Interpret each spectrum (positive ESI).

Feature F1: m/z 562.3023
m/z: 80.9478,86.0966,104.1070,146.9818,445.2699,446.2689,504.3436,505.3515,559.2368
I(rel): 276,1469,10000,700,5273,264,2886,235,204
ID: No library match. Formula: undetermined. Low-mass fragments fit 104.1070 C5H14NO+, 86.0966 C5H12N+. RT 4.4 min.

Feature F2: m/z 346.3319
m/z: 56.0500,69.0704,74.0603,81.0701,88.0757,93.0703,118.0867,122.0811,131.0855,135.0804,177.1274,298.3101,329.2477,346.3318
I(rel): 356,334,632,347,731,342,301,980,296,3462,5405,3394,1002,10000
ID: Best ion formula, uncertain: C20H44NO3+. RT 4.4 min.

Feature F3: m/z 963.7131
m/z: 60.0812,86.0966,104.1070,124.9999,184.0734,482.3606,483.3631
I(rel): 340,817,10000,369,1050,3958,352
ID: Best ion formula, uncertain: C48H105N2O12P2+. RT 4.4 min.
Fragment ions: m/z 86.0966 C5H12N+ | m/z 104.1070 C5H14NO+ | m/z 184.0734 C5H15NO4P+

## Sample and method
Source given for the study: environmental samples
Instrument: Q Exactive
Preparation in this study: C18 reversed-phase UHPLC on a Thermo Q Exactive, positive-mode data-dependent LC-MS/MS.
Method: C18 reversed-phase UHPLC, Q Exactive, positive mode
Project: EMP 500 Metabolomics
Accession: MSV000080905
